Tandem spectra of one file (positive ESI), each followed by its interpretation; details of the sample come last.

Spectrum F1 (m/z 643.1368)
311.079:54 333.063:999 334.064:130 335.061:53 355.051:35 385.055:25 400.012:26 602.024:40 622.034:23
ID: Ion formula probably C24H28N8NaO8S2+. Estimated probability 0.79. Retention time: 266 s.

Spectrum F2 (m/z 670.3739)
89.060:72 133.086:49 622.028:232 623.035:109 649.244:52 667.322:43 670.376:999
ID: Low-mass fragments fit 133.086 C6H13O3+, 89.060 C4H9O2+. Possible markers: 133.086 (polyethylene glycol unit), 89.060 (polyethylene glycol unit). Retention time: 282 s.

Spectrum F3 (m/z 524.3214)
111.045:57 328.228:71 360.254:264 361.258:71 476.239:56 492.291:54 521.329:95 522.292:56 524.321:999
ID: Ion formula probably C28H46NO8+. This scan alone may not settle the call. Retention time: 297 s.

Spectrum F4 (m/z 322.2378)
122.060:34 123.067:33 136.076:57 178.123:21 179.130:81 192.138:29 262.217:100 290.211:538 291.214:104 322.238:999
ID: Tentatively methyl 12-(5-hydroxy-6-methyl-2-pyridinyl)dodecanoate, COC(=O)CCCCCCCCCCCc1ccc(O)c(C)n1 or a related isomer (C19H31NO3, [M+H]+). Estimated probability 0.51. Retention time: 318 s.
Annotated peaks: 122.060 C7H8NO+; 136.076 C8H10NO+ (C11H22O2 lost); 179.130 C11H17NO+•; 192.138 C12H18NO+ (C7H14O2 lost); 262.217 C17H28NO+ (C2H4O2 lost); 290.211 C18H28NO2+ (CH4O lost); 322.238 C19H32NO3+ precursor
Chance of each structure for C19H31NO3 [M+H]+: 0.27 methyl 12-(5-hydroxy-6-methyl-2-pyridinyl)dodecanoate, COC(=O)CCCCCCCCCCCc1ccc(O)c(C)n1; 0.73 none of these

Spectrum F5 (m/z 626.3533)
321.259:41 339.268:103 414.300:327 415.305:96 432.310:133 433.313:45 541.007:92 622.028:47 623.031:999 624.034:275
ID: C32H52NO11+; most likely C32H51NO11 as [M+H]+. No structure assigned. Much of the strong signal is not assigned to this ion. Retention time: 320 s.

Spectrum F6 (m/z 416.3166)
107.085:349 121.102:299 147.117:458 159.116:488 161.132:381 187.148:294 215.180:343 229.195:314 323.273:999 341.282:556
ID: [M+H-H2O]+ of C26H43NO4; probably Glycolithocholic acid, CC(CCC(=O)NCC(=O)O)C1CCC2C3CCC4CC(O)CCC4(C)C3CCC12C or a near isomer. Class: Steroids and steroid derivatives. Estimated probability 0.89. Retention time: 339 s.
Annotated peaks: 107.085 C8H11+; 121.102 C9H13+; 147.117 C11H15+; 159.116 C12H15+; 161.132 C12H17+; 187.148 C14H19+; 215.180 C16H23+; 229.195 C17H25+ (C9H17NO3 lost); 323.273 C24H35+ (C2H7NO3 lost)
Chance of each structure: 0.31 Glycolithocholic acid, CC(CCC(=O)NCC(=O)O)C1CCC2C3CCC4CC(O)CCC4(C)C3CCC12C as [M+H-H2O]+; 0.03 CC(CCC(=O)NCC(=O)O)C1CCC2C3CCC4CC=CCC4(C)C3CCC12C as [M+H]+ (in silico); 0.66 none of these

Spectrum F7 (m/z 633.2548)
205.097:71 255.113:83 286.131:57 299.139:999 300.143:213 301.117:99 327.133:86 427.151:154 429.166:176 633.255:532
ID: Ion formula probably C33H37N4O9+. Estimated probability 0.66. Retention time: 346 s.
Annotated peaks: 205.097 C11H13N2O2+; 255.113 C15H15N2O2+; 299.139 C17H19N2O3+; 301.117 C16H17N2O4+; 327.133 C18H19N2O4+; 427.151 C22H23N2O7+; 429.166 C22H25N2O7+; 633.255 C33H37N4O9+ precursor

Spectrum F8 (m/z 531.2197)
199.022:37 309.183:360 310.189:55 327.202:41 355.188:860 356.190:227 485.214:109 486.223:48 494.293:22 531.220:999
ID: C26H36NaO10+; most likely C26H36O10 as [M+Na]+. No structure assigned. Estimated probability 0.90. Retention time: 357 s.
Annotated peaks: 199.022 C6H8NaO6+; 309.183 C19H26NaO2+; 327.202 C14H31O8+; 355.188 C20H28NaO4+ (C6H8O6 lost); 485.214 C25H34NaO8+ (CH2O2 lost); 531.220 C26H36NaO10+ precursor

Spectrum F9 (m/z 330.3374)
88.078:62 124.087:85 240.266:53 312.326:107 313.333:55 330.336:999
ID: Composition C20H44NO2+; not identified further. Retention time: 422 s.

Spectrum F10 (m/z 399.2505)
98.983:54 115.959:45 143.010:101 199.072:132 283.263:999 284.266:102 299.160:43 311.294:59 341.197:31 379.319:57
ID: Ion formula probably C18H40O7P+. Much of the strong signal is not assigned to this ion. Retention time: 439 s.

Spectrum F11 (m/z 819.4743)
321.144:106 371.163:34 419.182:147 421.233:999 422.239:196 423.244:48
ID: Ion formula probably C36H78NaO14P2+. Estimated probability 0.82. Retention time: 440 s.
Annotated peaks: 321.144 C12H27NaO6P+

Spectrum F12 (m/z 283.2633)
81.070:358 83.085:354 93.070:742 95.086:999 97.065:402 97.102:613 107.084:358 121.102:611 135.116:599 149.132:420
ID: C18H35O2+; most likely C18H34O2 as [M+H]+. No structure assigned. Estimated probability 0.84. Retention time: 457 s.
Annotated peaks: 81.070 C6H9+; 83.085 C6H11+; 93.070 C7H9+ (C11H26O2 lost); 95.086 C7H11+ (C11H24O2 lost); 97.065 C6H9O+ (C12H26O lost); 121.102 C9H13+ (C9H22O2 lost); 135.116 C10H15+ (C8H20O2 lost); 149.132 C11H17+ (C7H18O2 lost)

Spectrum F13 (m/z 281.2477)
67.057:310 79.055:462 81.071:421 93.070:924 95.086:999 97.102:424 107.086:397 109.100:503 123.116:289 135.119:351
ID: C18H33O2+; most likely C18H32O2 as [M+H]+. No structure assigned. Estimated probability 0.71. Retention time: 461 s.
Annotated peaks: 79.055 C6H7+; 81.071 C6H9+; 93.070 C7H9+ (C11H24O2 lost); 95.086 C7H11+ (C11H22O2 lost); 97.102 C7H13+ (C11H20O2 lost); 107.086 C8H11+ (C10H22O2 lost); 123.116 C9H15+ (C9H18O2 lost)

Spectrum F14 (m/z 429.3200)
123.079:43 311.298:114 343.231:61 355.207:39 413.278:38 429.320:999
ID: Ion formula probably C24H45O6+. This scan alone may not settle the call. Retention time: 467 s.

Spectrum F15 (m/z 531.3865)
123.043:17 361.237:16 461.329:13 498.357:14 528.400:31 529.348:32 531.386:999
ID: Ion formula probably C27H56NaO8+. This ion alone may not settle the call. Retention time: 488 s.

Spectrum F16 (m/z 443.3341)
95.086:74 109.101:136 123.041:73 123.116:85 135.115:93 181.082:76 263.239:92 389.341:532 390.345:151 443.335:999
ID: Low-mass fragments fit 123.116 C9H15+, 109.101 C8H13+, 95.086 C7H11+. Retention time: 492 s.

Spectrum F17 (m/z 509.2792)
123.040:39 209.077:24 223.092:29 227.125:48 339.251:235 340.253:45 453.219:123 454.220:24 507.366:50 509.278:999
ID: Ion formula probably C29H43NaO4P+. This ion alone may not settle the call. Retention time: 493 s.

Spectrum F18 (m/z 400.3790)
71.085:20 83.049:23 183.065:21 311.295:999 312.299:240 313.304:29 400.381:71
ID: Tentatively 2-hydroxyethyl-dimethyl-(2-octadecanoyloxyethyl)azanium, CCCCCCCCCCCCCCCCCC(=O)OCC[N+](C)(C)CCO or a related isomer (C24H50NO3, [M]+). Estimated probability 0.59. Retention time: 496 s.
Annotated peaks: 311.295 C20H39O2+ (C4H11NO lost); 400.381 C24H50NO3+ precursor
Chance of each structure for C24H50NO3 [M]+: 0.59 2-hydroxyethyl-dimethyl-(2-octadecanoyloxyethyl)azanium, CCCCCCCCCCCCCCCCCC(=O)OCC[N+](C)(C)CCO; 0.41 none of these

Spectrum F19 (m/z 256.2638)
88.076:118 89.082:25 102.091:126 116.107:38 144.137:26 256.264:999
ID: [M+H]+ of C16H33NO; probably Palmitamide, CCCCCCCCCCCCCCCC(N)=O or a near isomer. Class: Fatty Acyls. Estimated probability 0.76. Retention time: 498 s.
Annotated peaks: 88.076 C4H10NO+ (C12H24 lost); 102.091 C5H12NO+ (C11H22 lost); 116.107 C6H14NO+ (C10H20 lost); 256.264 C16H34NO+ precursor
Chance of each structure for C16H33NO [M+H]+: 0.76 Palmitamide, CCCCCCCCCCCCCCCC(N)=O; 0.24 none of these

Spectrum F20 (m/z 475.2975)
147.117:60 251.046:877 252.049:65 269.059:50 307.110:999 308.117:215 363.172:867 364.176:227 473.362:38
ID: C28H44O4P+; most likely C28H43O4P as [M+H]+. No structure assigned. Class: Organic phosphoric acids and derivatives. Estimated probability 0.90. Retention time: 508 s.
Annotated peaks: 147.117 C11H15+; 251.046 C12H12O4P+; 307.110 C16H20O4P+ (C12H24 lost); 308.117 C16H21O4P+•; 363.172 C20H28O4P+ (C8H16 lost)
Chance of each structure for C28H43O4P [M+H]+: 0.30 bis(2,4-ditert-butylphenyl) hydrogen phosphate, CC(C)(C)c1ccc(OP(=O)(O)Oc2ccc(C(C)(C)C)cc2C(C)(C)C)c(C(C)(C)C)c1; 0.07 bis(2,6-ditert-butylphenyl) hydrogen phosphate, CC(C)(C)c1cccc(C(C)(C)C)c1OP(=O)(O)Oc1c(C(C)(C)C)cccc1C(C)(C)C; 0.04 CC(C)(C)CC(C)(C)c1ccc(OP(=O)(O)Oc2ccc(C(C)(C)CC(C)(C)C)cc2)cc1; 0.03 bis(3,5-ditert-butylphenyl) hydrogen phosphate, CC(C)(C)c1cc(OP(=O)(O)Oc2cc(C(C)(C)C)cc(C(C)(C)C)c2)cc(C(C)(C)C)c1; 0.56 none of these

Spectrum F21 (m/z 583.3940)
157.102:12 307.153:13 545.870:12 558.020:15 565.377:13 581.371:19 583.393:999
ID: Ion formula probably C34H56NaO6+. This scan alone may not settle the call. Retention time: 519 s.

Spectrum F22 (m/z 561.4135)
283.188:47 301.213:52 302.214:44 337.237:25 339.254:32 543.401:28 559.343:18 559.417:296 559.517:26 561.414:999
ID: Ion formula probably C34H57O6+. This scan alone may not settle the call. Retention time: 536 s.

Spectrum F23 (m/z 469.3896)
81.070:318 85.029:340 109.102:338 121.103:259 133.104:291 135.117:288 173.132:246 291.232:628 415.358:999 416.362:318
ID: Ion formula probably C28H53O5+. This scan alone may not settle the call. Estimated probability 0.85. Retention time: 537 s.
Annotated peaks: 81.070 C6H9+; 85.029 C4H5O2+; 109.102 C8H13+; 135.117 C10H15+; 173.132 C13H17+; 415.358 C28H47O2+ (3 H2O lost)
Chance of each structure for C28H52O5 [M+H]+: 0.10 CC(CCCC(C)(O)CCCC(C)C(=O)O)CCCC1(C)CCC2CC(O)C(C)C(C)C2O1; 0.90 none of these

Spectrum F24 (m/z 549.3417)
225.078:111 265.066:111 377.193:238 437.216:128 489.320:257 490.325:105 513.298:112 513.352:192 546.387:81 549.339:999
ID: Neutral losses: C2H4O2 to 489.320. Retention time: 537 s.

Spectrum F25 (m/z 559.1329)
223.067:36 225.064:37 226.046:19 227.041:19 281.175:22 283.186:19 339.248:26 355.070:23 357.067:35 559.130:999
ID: Reads as siloxane background ion. This scan alone may not settle the call. Estimated probability 0.93. Retention time: 539 s.

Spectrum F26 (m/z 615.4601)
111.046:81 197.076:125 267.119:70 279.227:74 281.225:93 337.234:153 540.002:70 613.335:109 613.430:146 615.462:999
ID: Ion formula probably C36H64NaO6+. This scan alone may not settle the call. Retention time: 553 s.

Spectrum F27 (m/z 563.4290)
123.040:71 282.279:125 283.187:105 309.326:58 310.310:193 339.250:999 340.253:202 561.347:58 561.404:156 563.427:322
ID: C32H60NaO6+; most likely C32H60O6 as [M+Na]+. No structure assigned. This scan alone may not settle the call. Estimated probability 0.70. Retention time: 555 s.
Annotated peaks: 283.187 C14H28NaO4+; 339.250 C18H36NaO4+; 563.427 C32H60NaO6+ precursor

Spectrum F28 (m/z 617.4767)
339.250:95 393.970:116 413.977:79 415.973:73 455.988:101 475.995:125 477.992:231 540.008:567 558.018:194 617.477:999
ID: Ion formula probably C36H66NaO6+. This scan alone may not settle the call. Much of the strong signal is not assigned to this ion. Retention time: 572 s.

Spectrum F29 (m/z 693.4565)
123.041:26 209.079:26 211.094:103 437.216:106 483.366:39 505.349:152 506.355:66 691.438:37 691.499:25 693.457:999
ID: Ion formula probably C37H66NaO10+. Retention time: 572 s.
Annotated peaks: 123.041 C5H8NaO2+; 209.079 C9H14NaO4+; 211.094 C9H16NaO4+; 437.216 C21H34NaO8+; 505.349 C28H50NaO6+ (C9H16O4 lost); 693.457 C37H66NaO10+ precursor

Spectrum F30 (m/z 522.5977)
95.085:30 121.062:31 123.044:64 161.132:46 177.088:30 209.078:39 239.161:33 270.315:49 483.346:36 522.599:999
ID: Ion formula probably C36H76N+. Retention time: 578 s.

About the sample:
Sample origin: Homo sapiens
Mass spectrometer: maXis
Preparation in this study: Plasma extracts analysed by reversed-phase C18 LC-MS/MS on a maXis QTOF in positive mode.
Method: C18 reversed phase, positive mode, maXis QTOF
Material: blood plasma
Title: ONR - Human-Plasma - QTOF
MassIVE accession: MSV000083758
